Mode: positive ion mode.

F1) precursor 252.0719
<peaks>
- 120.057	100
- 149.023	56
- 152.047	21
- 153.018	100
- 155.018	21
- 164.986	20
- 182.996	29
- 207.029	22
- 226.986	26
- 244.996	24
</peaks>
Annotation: Unassigned. Retention time: 2.6 min.

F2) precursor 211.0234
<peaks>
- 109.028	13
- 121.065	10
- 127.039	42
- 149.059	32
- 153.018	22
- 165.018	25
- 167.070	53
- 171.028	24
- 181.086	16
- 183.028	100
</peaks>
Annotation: Likely formula C9H6O6 ([M+H]+, ion C9H7O6+). Estimated probability 0.71. Retention time: 2.7 min.
Peak assignments: 183.028: C8H7O5+; 165.018: C8H5O4+; 153.018: C7H5O4+; 127.039: C6H7O3+; 109.028: C6H5O2+

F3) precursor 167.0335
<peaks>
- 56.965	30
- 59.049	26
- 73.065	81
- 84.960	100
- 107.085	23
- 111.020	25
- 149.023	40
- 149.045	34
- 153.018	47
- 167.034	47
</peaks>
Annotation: Likely formula C8H6O4 ([M+H]+, ion C8H7O4+). Much of the strong signal is not assigned to this ion. Retention time: 2.8 min.

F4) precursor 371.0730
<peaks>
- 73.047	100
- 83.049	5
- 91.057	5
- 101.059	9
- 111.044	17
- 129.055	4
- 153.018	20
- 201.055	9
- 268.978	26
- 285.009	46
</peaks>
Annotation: Likely siloxane background ion. Estimated probability 0.95. Retention time: 2.5 min.

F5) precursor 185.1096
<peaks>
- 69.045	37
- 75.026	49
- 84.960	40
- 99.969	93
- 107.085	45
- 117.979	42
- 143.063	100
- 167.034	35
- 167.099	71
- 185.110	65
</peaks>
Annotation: Neutral losses: H2O to 167.099, C3H6 to 143.063. By mass alone: 107.085 C8H11+, 69.045 C3H5N2+. Retention time: 2.7 min.

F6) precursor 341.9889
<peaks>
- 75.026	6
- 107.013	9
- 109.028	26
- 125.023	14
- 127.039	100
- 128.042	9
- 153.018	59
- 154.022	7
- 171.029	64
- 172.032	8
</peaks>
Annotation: By mass alone: 127.039 C6H7O3+, 125.023 C6H5O3+, 109.028 C6H5O2+. Retention time: 2.6 min.

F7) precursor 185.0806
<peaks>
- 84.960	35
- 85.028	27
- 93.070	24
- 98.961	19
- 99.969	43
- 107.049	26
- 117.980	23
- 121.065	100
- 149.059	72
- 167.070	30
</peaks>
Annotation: Likely formula C9H12O4 ([M+H]+, ion C9H13O4+). Estimated probability 0.86. Retention time: 3.2 min.
Peak assignments: 167.070: C9H11O3+; 149.059: C9H9O2+; 121.065: C8H9O+; 107.049: C7H7O+; 93.070: C7H9+; 85.028: C4H5O2+

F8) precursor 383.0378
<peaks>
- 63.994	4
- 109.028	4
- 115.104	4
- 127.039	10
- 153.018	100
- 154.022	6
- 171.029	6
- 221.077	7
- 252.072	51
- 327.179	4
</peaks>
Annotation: By mass alone: 171.029 C7H7O5+, 127.039 C6H7O3+. Retention time: 2.9 min.

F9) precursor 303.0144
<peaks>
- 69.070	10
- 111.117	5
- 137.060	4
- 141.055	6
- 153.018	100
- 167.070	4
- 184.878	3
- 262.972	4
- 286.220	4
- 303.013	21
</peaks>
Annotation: Composition C14H7O8+; not identified further. Retention time: 2.9 min.

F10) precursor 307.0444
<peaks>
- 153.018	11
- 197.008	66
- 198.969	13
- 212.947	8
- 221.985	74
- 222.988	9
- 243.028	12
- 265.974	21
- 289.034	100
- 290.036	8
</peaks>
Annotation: Likely formula C14H10O8 ([M+H]+, ion C14H11O8+). Estimated probability 0.76. Retention time: 3.6 min.
Peak assignments: 289.034: C14H9O7+; 243.028: C13H7O5+; 197.008: C8H5O6+; 153.018: C7H5O4+

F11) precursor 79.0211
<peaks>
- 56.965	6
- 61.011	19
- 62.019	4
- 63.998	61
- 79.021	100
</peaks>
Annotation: [M+H]+ of C2H6OS; probably Dimethyl sulfoxide, C[S+](C)[O-] or a near isomer. Estimated probability 0.77. Retention time: 3.1 min.
Peak assignments: 79.021: C2H7OS+ precursor; 61.011: C2H5S+
Possible structures for C2H6OS [M+H]+ (probability): 0.39 Dimethyl sulfoxide, C[S+](C)[O-]; 0.61 none of these

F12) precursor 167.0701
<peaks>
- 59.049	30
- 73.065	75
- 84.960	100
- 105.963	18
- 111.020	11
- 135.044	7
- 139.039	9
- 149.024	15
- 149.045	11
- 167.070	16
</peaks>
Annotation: Likely formula C9H10O3 ([M+H]+, ion C9H11O3+). Much of the strong signal is not assigned to this ion. Retention time: 3.3 min.

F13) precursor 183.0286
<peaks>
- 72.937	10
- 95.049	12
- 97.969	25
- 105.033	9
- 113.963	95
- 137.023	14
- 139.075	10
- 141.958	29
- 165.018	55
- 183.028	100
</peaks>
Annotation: Ion formula probably C8H7O5+. Retention time: 2.8 min.

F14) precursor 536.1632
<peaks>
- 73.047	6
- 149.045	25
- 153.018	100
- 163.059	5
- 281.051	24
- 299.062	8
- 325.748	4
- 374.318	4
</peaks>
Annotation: Likely siloxane background ion. Estimated probability 0.95. Retention time: 3.0 min.

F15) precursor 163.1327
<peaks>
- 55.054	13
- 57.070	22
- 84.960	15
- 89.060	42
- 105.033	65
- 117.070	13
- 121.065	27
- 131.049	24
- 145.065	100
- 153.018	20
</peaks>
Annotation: Likely formula C8H18O3 ([M+H]+, ion C8H19O3+). Much of the strong signal is not assigned to this ion. Retention time: 3.1 min.

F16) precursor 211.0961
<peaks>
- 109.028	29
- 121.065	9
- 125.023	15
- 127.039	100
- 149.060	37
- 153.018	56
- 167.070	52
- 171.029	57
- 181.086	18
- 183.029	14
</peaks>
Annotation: Composition C11H15O4+; not identified further. This scan alone may not settle the call. Estimated probability 0.98. Retention time: 2.6 min.
Peak assignments: 181.086: C10H13O3+; 167.070: C9H11O3+; 153.018: C7H5O4+; 149.060: C9H9O2+; 127.039: C6H7O3+; 125.023: C6H5O3+; 121.065: C8H9O+; 109.028: C6H5O2+

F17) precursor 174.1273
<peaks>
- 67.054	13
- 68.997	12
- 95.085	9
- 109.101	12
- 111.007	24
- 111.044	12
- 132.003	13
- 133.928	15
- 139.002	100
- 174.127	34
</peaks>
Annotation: Ion formula probably C12H16N+. Much of the strong signal is not assigned to this ion. Retention time: 3.1 min.

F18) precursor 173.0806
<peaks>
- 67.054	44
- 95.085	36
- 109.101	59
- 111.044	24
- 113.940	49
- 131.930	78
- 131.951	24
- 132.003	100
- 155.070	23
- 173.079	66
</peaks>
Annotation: Ion formula probably C8H13O4+. May be an in-source fragment. Much of the strong signal is not assigned to this ion. Retention time: 3.4 min.

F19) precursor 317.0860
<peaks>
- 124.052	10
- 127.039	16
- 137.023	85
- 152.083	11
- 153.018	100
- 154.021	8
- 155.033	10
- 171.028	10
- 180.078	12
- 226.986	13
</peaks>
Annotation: Likely formula C13H16O9 ([M+H]+, ion C13H17O9+). Estimated probability 0.89. Retention time: 2.8 min.
Peak assignments: 180.078: C10H12O3+•; 171.028: C7H7O5+; 155.033: C7H7O4+; 153.018: C7H5O4+; 152.083: C9H12O2+•; 137.023: C7H5O3+; 127.039: C6H7O3+

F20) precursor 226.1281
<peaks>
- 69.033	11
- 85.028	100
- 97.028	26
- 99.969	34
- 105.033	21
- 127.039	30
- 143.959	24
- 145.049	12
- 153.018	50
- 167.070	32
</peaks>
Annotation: Ion formula probably C8H20NO6+. Estimated probability 0.58. Retention time: 2.8 min.
Peak assignments: 145.049: C6H9O4+; 127.039: C6H7O3+; 105.033: C7H5O+; 97.028: C5H5O2+; 85.028: C4H5O2+; 69.033: C4H5O+
Possible structures for C8H16O6 [M+NH4]+ (probability): 0.45 Eleutheroside C, CCOC1OC(CO)C(O)C(O)C1O; 0.55 none of these

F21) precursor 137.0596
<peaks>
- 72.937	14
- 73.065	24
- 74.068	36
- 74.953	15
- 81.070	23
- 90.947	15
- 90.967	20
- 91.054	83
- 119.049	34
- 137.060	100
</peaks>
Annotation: Likely formula C8H8O2 ([M+H]+, ion C8H9O2+). Retention time: 3.0 min.

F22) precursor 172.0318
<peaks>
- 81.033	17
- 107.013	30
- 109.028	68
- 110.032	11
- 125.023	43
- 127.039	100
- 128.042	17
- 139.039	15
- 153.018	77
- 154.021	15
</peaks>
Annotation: [M+H]+ of C7H6O5: Gallic acid, O=C(O)c1cc(O)c(O)c(O)c1. Class: Benzene and substituted derivatives. The selected precursor is its M+1 isotope peak. Estimated probability 0.93. Retention time: 2.5 min.

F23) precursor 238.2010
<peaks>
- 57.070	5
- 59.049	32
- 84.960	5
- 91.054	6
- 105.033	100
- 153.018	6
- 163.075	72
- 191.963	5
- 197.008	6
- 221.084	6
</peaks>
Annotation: Unknown. Retention time: 3.5 min.

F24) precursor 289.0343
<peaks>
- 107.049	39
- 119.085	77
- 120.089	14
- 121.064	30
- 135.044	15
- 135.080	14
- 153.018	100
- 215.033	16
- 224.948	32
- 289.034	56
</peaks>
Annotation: Neutral losses: C2H2O3 to 215.033. Retention time: 3.5 min.

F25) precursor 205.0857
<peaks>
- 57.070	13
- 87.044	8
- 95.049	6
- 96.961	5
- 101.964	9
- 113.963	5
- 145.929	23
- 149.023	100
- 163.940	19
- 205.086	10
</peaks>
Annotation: Ion formula probably C12H13O3+. May be an in-source fragment. Estimated probability 0.68. Retention time: 3.4 min.
Peak assignments: 205.086: C12H13O3+ precursor; 149.023: C8H5O3+; 95.049: C6H7O+; 87.044: C4H7O2+; 57.070: C4H9+

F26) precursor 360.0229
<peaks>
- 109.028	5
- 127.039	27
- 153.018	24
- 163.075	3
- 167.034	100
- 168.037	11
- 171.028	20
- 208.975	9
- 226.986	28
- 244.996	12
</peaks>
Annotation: By mass alone: 127.039 C6H7O3+, 109.028 C6H5O2+. Retention time: 2.6 min.

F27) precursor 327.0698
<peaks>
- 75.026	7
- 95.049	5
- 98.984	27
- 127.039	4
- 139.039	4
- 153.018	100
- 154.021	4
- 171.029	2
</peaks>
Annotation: Composition C14H15O9+; not identified further. Estimated probability 0.94. Retention time: 3.6 min.
Peak assignments: 153.018: C7H5O4+; 139.039: C7H7O3+; 127.039: C6H7O3+; 95.049: C6H7O+
Possible structures (probability): 0.30 Theogallin, O=C(OC1CC(O)(C(=O)O)CC(O)C1O)c1cc(O)c(O)c(O)c1 as [M+H-H2O]+; 0.18 5-Galloylshikimic acid, O=C(O)C1=CC(O)C(O)C(OC(=O)c2cc(O)c(O)c(O)c2)C1 as [M+H]+; 0.06 O=C(O)C1=CC(O)C(OC(=O)c2cc(O)c(O)c(O)c2)C(O)C1 as [M+H]+; 0.05 4-O-Galloylquinic acid, O=C(OC1C(O)CC(O)(C(=O)O)CC1O)c1cc(O)c(O)c(O)c1 as [M+H-H2O]+; 0.04 O=C(OC1(C(=O)O)CC(O)C(O)C(O)C1)c1cc(O)c(O)c(O)c1 as [M+H-H2O]+; 0.37 none of these

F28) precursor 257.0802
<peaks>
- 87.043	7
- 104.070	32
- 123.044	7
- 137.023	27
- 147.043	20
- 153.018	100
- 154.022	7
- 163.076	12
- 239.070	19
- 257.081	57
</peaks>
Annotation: [M+H]+ of C15H12O4; a weak lead is Pinocembrin, O=C1CC(c2ccccc2)Oc2cc(O)cc(O)c21 or something close to it. Class: Flavonoids. Estimated probability 0.51. Retention time: 3.0 min.
Peak assignments: 257.081: C15H13O4+ precursor; 239.070: C15H11O3+; 153.018: C7H5O4+; 147.043: C9H7O2+; 137.023: C7H5O3+; 123.044: C7H7O2+; 87.043: C4H7O2+
Possible structures for C15H12O4 [M+H]+ (probability): 0.07 Pinocembrin, O=C1CC(c2ccccc2)Oc2cc(O)cc(O)c21; 0.05 Liquiritigenin, O=C1CC(c2ccc(O)cc2)Oc2cc(O)ccc21; 0.04 isoliquiritigenin, O=C(C=Cc1ccc(O)cc1)c1ccc(O)cc1O; 0.03 O=C1CC(c2ccccc2)Oc2c1ccc(O)c2O; 0.81 none of these

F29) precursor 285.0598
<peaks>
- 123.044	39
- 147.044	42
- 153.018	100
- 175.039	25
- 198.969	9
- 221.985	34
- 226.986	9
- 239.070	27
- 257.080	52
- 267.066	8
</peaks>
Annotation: Ion formula probably C12H13O8+. Estimated probability 0.60. Retention time: 2.8 min.
Peak assignments: 175.039: C10H7O3+; 153.018: C7H5O4+; 147.044: C9H7O2+; 123.044: C7H7O2+

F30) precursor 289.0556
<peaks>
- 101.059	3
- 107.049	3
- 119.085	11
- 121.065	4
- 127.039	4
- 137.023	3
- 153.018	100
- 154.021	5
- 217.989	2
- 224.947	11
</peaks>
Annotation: Tentative formulas, best first: C11H13O9+, score 0.67. Retention time: 3.0 min.

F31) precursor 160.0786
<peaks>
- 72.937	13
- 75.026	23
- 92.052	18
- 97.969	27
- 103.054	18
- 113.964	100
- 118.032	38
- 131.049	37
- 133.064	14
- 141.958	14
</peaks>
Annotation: Neutral losses: C3H6 to 118.032. Retention time: 3.1 min.

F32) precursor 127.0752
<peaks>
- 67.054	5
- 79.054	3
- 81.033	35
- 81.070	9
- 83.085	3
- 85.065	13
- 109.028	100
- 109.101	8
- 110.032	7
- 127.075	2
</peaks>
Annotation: Composition C7H11O2+; not identified further. Much of the strong signal is not assigned to this ion. Retention time: 2.6 min.

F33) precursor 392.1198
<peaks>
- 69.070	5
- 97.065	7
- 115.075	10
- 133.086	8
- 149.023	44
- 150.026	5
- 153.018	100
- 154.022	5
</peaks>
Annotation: Likely formula C15H18O11 ([M+NH4]+, ion C15H22NO11+). Estimated probability 0.86. Retention time: 2.9 min.
Peak assignments: 153.018: C7H5O4+; 149.023: C8H5O3+; 133.086: C6H13O3+; 115.075: C6H11O2+; 97.065: C6H9O+; 69.070: C5H9+

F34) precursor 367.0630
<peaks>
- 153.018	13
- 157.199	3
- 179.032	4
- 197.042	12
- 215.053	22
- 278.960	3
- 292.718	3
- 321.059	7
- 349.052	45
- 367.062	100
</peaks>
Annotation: [M+Na]+ of C14H16O10; best candidate, uncertain: Theogallin, O=C(OC1CC(O)(C(=O)O)CC(O)C1O)c1cc(O)c(O)c(O)c1. Estimated probability 0.67. Retention time: 2.6 min.
Peak assignments: 367.062: C14H16NaO10+ precursor; 349.052: C14H14NaO9+; 321.059: C13H14NaO8+; 215.053: C7H12NaO6+; 197.042: C7H10NaO5+; 179.032: C7H8NaO4+; 153.018: C7H5O4+
Possible structures for C14H16O10 [M+Na]+ (probability): 0.67 Theogallin, O=C(OC1CC(O)(C(=O)O)CC(O)C1O)c1cc(O)c(O)c(O)c1; 0.15 4-O-Galloylquinic acid, O=C(OC1C(O)CC(O)(C(=O)O)CC1O)c1cc(O)c(O)c(O)c1; 0.18 none of these

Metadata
Organisms in the study include: Aspergillaceae sp., Meruliaceae sp.
Mass spectrometer: Q Exactive Plus
Study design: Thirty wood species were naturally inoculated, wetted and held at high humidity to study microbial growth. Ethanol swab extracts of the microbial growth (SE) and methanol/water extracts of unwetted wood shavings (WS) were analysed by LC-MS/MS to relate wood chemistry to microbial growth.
Material: unwetted wood shavings
Extract: 50/50 methanol/water
Data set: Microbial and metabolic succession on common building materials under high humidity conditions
Keywords: metabolomics, built environment, wood
